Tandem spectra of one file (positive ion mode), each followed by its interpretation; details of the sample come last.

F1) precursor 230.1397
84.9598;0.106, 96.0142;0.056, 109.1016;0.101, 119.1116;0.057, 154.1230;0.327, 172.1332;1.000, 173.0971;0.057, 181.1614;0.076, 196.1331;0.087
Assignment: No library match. Formula: undetermined. Low-mass fragments fit 172.1332 C9H18NO2+, 154.1230 C9H16NO+, 109.1016 C8H13+. Retention time: 2.1 min.

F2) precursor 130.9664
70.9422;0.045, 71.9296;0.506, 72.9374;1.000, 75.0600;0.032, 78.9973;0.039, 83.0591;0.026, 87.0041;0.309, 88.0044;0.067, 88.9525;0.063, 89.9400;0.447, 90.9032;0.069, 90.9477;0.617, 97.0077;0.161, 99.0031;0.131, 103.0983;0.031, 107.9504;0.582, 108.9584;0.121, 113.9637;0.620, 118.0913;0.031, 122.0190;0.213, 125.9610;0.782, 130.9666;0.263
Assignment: Likely iron adduct ion: FeC2H5NO2+. Retention time: 1.8 min.

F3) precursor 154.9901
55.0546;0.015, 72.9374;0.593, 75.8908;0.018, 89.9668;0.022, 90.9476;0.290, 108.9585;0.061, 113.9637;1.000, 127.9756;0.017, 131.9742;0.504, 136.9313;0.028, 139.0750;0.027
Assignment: Likely inorganic or metal-containing ion. Retention time: 2.0 min.

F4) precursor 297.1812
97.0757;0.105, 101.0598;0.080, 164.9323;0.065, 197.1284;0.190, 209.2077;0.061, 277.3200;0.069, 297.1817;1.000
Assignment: Best ion formula, uncertain: C15H25N2O4+. This scan alone may not settle the call. Retention time: 2.0 min.
Annotated peaks: 297.1817: C15H25N2O4+ (precursor); 197.1284: C10H17N2O2+; 101.0598: C5H9O2+; 97.0757: C5H9N2+

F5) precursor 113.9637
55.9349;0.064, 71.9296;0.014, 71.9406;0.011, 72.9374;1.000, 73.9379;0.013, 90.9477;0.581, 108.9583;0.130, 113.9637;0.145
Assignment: Likely iron adduct ion: FeC2H4NO+. Retention time: 2.1 min.

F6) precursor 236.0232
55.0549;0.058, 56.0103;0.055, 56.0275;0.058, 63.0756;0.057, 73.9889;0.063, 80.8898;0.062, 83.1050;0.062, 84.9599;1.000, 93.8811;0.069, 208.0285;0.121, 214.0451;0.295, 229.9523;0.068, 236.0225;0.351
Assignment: Likely calcium adduct ion: CaC9H10NO4+. Retention time: 2.3 min.

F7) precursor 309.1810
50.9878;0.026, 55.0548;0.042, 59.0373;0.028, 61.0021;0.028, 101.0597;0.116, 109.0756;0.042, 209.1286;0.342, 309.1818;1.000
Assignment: Best ion formula, uncertain: C16H25N2O4+. Retention time: 2.3 min.
Annotated peaks: 309.1818: C16H25N2O4+ (precursor); 209.1286: C11H17N2O2+; 109.0756: C6H9N2+; 101.0597: C5H9O2+; 55.0548: C4H7+

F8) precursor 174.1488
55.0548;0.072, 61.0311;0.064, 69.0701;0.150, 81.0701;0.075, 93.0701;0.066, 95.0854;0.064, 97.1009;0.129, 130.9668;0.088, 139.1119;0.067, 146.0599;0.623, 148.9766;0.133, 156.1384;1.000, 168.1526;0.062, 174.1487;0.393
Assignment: [M+H]+ of C9H19NO2; best candidate, uncertain: 9-aminononanoic acid, NCCCCCCCCC(=O)O. Retention time: 1.8 min.
Annotated peaks: 174.1487: C9H20NO2+ (precursor); 156.1384: C9H18NO+ loss of H2O; 139.1119: C9H15O+ loss of H2O + NH3; 97.1009: C7H13+ loss of C2H7NO2; 95.0854: C7H11+ loss of C2H9NO2; 93.0701: C7H9+ loss of C2H11NO2; 81.0701: C6H9+ loss of C3H11NO2; 69.0701: C5H9+; 55.0548: C4H7+
Structure candidates for C9H19NO2 [M+H]+, most likely first: 9-aminononanoic acid, NCCCCCCCCC(=O)O: 0.65; none of these: 0.35

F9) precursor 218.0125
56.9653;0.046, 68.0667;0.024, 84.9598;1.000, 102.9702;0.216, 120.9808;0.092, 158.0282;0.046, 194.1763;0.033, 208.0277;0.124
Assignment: Likely inorganic or metal-containing ion. Retention time: 2.4 min.

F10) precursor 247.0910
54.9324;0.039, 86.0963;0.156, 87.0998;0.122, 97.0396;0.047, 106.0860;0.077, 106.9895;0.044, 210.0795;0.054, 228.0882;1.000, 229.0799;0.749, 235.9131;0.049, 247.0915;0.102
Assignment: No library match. Formula: undetermined. Precursor loses H2O to 229.0799. Low-mass fragments fit 106.0860 C4H12NO2+, 86.0963 C5H12N+. Possible markers: 86.0963 (leucine or isoleucine immonium). Retention time: 2.3 min.

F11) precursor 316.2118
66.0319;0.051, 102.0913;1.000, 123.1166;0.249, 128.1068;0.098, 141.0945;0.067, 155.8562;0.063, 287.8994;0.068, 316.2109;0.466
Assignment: C16H30NO5+; most likely C16H29NO5 as [M+H]+. No structure assigned. Retention time: 1.9 min.
Annotated peaks: 316.2109: C16H30NO5+ (precursor); 128.1068: C7H14NO+; 123.1166: C9H15+; 102.0913: C5H12NO+
Structure candidates for C16H29NO5 [M+H]+, most likely first: COC(=O)CCC(=O)OCCN1C(C)(C)CC(O)CC1(C)C: 0.11; CC1(C)CC(OC(=O)CCCC(=O)O)CC(C)(C)N1CCO (in silico): 0.03; COC(=O)CCC(=O)OC1CC(C)(C)N(CCO)C(C)(C)C1 (in silico): 0.03; none of these: 0.83

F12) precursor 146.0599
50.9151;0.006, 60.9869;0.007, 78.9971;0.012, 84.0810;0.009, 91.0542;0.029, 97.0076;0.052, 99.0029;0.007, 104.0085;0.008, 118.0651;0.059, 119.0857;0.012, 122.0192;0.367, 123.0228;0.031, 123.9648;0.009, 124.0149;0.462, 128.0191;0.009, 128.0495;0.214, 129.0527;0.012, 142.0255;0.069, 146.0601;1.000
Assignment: Composition C9H8NO+; not identified further. Retention time: 2.0 min.

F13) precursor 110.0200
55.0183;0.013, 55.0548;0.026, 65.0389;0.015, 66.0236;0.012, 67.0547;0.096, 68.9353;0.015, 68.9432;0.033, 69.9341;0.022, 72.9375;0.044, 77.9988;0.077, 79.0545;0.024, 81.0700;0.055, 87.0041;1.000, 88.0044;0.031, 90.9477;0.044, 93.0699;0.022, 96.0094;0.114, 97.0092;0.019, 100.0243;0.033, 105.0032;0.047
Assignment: Likely magnesium adduct ion: MgC2H4N3O+. This scan alone may not settle the call. Retention time: 2.4 min.

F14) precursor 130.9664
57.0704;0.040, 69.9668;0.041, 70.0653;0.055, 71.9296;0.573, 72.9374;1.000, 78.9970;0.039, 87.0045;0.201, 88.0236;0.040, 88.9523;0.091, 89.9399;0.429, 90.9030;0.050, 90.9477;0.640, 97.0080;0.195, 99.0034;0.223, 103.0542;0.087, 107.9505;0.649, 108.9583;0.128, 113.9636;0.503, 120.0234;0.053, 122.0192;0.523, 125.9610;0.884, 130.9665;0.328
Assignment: Likely inorganic or metal-containing ion. Retention time: 2.3 min.

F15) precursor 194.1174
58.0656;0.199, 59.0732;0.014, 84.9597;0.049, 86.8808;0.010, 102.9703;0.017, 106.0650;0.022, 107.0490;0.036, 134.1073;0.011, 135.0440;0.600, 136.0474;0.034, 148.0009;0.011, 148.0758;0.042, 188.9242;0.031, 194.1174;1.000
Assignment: [M]+ of C11H16NO2; best candidate, uncertain: (4-carboxyphenyl)methyl-trimethylazanium, C[N+](C)(C)Cc1ccc(C(=O)O)cc1. Retention time: 2.1 min.
Annotated peaks: 194.1174: C11H16NO2+ (precursor); 148.0758: C9H10NO+ loss of C2H6O; 135.0440: C8H7O2+ loss of C3H9N; 107.0490: C7H7O+ loss of C4H9NO; 58.0656: C3H8N+
Structure candidates for C11H16NO2 [M]+, most likely first: (4-carboxyphenyl)methyl-trimethylazanium, C[N+](C)(C)Cc1ccc(C(=O)O)cc1: 0.56; (3-carboxyphenyl)methyl-trimethylazanium, C[N+](C)(C)Cc1cccc(C(=O)O)c1: 0.06; none of these: 0.38

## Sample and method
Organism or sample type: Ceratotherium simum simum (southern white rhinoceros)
Mass spectrometer: Q Exactive
Latitude and longitude as deposited: 32.88 N, 117.23 W
Material: feces
Setting: zoo
Method: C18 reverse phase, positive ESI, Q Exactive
Health: healthy
Sex: female
Extract: methanol-water (1:1)
Dataset: SD Zoo - Rhino fecal samples 2019
Keywords: Rhino, fecal
MassIVE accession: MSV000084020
